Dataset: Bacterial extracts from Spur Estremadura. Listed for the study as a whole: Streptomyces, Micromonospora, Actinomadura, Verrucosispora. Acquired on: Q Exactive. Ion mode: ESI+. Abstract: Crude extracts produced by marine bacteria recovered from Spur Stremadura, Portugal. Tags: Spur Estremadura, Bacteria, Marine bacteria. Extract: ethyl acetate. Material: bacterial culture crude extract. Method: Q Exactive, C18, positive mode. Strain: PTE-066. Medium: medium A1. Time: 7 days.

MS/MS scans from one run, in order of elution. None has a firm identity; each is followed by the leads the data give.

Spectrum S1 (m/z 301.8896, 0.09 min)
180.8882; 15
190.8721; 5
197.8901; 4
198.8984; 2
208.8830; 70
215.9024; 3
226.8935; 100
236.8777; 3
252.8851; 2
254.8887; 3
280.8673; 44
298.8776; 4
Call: Likely inorganic or metal-containing ion. Estimated probability 0.80.

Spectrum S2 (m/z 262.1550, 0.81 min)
90.9772; 23
148.0757; 100 C9H10NO+
160.0757; 4
162.0913; 39 C10H12NO+
169.9662; 3
174.0919; 7 C11H12NO+
177.1021; 5 C10H13N2O+
194.9408; 3
195.9413; 6
198.0955; 2
202.1090; 7
205.0970; 72 C11H13N2O2+
212.9515; 2
219.1127; 18 C12H15N2O2+
230.1033; 5
231.1130; 6 C13H15N2O2+
262.1548; 15 precursor
Call: [M+H]+ of C14H19N3O2; best candidate, uncertain: CNC(=O)Oc1ccc2c(c1)C1(C)CCN(C)C1N2. Estimated probability 0.67.
Chance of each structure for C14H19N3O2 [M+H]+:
  CNC(=O)Oc1ccc2c(c1)C1(C)CCN(C)C1N2 (67%)
  CNC(=O)Oc1ccc2c(c1)C1CCN(C)C1N2C (6%)
  CN1CCC2(C)c3cc(OC(N)=O)ccc3N(C)C12 (3%)
  none of these (24%)

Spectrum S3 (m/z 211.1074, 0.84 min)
80.9485; 3
134.0601; 16 C8H8NO+
140.0707; 10 C7H10NO2+
151.0753; 7 C9H11O2+
151.0869; 3
152.0706; 100 C8H10NO2+
165.1273; 2
169.0973; 2
193.1223; 34
211.1066; 60 precursor
Call: [M+H]+ of C10H14N2O3; best candidate, uncertain: CC(=O)NCc1c(CO)cnc(C)c1O. Estimated probability 0.52.
Chance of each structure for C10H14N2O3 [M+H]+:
  CC(=O)NCc1c(CO)cnc(C)c1O (52%)
  none of these (48%)

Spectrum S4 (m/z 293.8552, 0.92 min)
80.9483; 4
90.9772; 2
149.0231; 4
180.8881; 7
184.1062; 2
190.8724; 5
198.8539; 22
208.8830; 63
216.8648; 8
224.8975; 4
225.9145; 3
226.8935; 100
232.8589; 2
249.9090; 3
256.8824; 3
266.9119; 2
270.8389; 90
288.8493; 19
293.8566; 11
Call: Likely inorganic or metal-containing ion. Estimated probability 0.80.

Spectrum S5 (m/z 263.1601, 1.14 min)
84.0450; 24 C4H6NO+
84.9601; 7
126.0551; 100 C6H8NO2+
149.0791; 4
168.0643; 4
186.0763; 11 C8H12NO4+
196.9361; 4
206.0998; 5
237.9082; 14
239.9041; 5
Call: Best ion formula, uncertain: C11H23N2O5+. Estimated probability 0.65.

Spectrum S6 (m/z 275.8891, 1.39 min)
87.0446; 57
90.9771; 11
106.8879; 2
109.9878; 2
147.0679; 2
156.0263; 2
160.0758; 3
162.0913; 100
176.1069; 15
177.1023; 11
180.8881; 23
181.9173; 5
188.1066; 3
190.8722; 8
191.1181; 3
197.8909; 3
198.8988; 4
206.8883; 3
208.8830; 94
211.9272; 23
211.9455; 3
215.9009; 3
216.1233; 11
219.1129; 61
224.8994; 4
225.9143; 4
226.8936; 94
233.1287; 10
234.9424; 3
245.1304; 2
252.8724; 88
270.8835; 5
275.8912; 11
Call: Likely inorganic or metal-containing ion. Estimated probability 0.80.

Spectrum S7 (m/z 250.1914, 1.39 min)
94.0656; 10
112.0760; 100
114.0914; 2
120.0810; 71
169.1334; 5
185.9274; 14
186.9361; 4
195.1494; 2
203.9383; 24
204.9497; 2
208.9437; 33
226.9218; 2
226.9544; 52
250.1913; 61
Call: Fragments with one fitting formula: 120.0810 C8H10N+, 112.0760 C6H10NO+, 94.0656 C6H8N+. Often a marker: 120.0810 (phenylalanine immonium); isomers are possible.

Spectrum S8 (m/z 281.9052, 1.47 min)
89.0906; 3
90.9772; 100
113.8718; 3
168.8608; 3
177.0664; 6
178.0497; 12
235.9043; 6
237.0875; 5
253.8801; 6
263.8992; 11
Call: Likely inorganic or metal-containing ion. Estimated probability 0.80.

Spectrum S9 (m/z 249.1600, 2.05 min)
176.0707; 16 C10H10NO2+
176.1069; 8 C11H14NO+
192.9609; 3
204.1019; 67 C12H14NO2+
215.9776; 1
225.9147; 2
249.1596; 100 precursor
Call: Best ion formula, uncertain: C14H21N2O2+. Estimated probability 0.87.

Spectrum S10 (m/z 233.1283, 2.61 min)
161.0834; 11 C10H11NO+•
176.1069; 100 C11H14NO+
233.1283; 11 precursor
Call: [M+H]+ of C13H16N2O2; best candidate, uncertain: 2-[3-(dimethylamino)propyl]isoindole-1,3-dione, CN(C)CCCN1C(=O)c2ccccc2C1=O. Class: Isoindoles and derivatives. A better scan would help confirm this. Estimated probability 0.62.
Chance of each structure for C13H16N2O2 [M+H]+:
  2-[3-(dimethylamino)propyl]isoindole-1,3-dione, CN(C)CCCN1C(=O)c2ccccc2C1=O (62%)
  2-[3-(ethylamino)propyl]isoindole-1,3-dione, CCNCCCN1C(=O)c2ccccc2C1=O (3%)
  none of these (35%)

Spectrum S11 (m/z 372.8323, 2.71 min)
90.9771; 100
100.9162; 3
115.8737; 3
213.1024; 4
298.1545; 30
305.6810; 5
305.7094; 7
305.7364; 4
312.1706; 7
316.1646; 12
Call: Likely inorganic or metal-containing ion. A better scan would help confirm this. Estimated probability 0.69.

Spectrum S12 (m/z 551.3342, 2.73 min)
162.0912; 75 C10H12NO+
176.1068; 11 C11H14NO+
188.1067; 2
219.1125; 100 C12H15N2O2+
233.1282; 7 C13H17N2O2+
276.1703; 22 C15H22N3O2+
Call: [2M+H]+ of C15H21N3O2; best candidate, uncertain: Physostigmine, CNC(=O)Oc1ccc2c(c1)C1(C)CCN(C)C1N2C. Another ion of the same compound would help confirm this. Estimated probability 0.61.

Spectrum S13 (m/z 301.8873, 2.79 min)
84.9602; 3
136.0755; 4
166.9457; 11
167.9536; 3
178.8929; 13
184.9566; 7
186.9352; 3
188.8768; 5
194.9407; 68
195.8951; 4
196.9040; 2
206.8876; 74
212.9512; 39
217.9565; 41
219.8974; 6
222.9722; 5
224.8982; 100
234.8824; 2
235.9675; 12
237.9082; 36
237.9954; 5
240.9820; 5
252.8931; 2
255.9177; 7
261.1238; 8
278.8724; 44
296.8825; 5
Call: Likely inorganic or metal-containing ion. Estimated probability 0.80.

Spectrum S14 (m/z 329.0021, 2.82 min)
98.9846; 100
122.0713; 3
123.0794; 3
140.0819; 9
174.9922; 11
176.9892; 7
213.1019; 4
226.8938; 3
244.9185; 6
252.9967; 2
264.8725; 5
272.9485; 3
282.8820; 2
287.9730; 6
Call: Likely inorganic or metal-containing ion. Estimated probability 0.80.

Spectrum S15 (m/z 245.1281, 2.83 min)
120.0811; 6 C8H10N+
125.0713; 2
130.0653; 4 C9H8N+
144.0806; 3
160.1119; 3
172.0751; 2
173.0837; 4
181.0966; 9 C9H13N2O2+
187.0872; 4 C11H11N2O+
188.0901; 20
188.1065; 100 C12H14NO+
203.9043; 3
221.9321; 3
242.1292; 8
245.1283; 39 precursor
Call: Best ion formula, uncertain: C14H17N2O2+. A better scan would help confirm this. Estimated probability 0.88.

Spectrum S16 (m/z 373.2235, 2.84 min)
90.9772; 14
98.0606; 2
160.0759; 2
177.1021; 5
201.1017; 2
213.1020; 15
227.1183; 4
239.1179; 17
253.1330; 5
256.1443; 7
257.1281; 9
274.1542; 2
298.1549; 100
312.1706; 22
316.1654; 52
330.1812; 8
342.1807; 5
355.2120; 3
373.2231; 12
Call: Formula candidates: C20H29N4O3+, score 0.81. The first would be C20H28N4O3 as [M+H]+. Assuming C20H29N4O3+: assigned ions: 342.1807 C19H24N3O3+, 330.1812 C18H24N3O3+, 316.1654 C17H22N3O3+, 312.1706 C18H22N3O2+, 298.1549 C17H20N3O2+, 257.1281 C15H17N2O2+, 256.1443 C15H18N3O+, 253.1330 C16H17N2O+, 239.1179 C15H15N2O+, 213.1020 C13H13N2O+, 177.1021 C10H13N2O+.
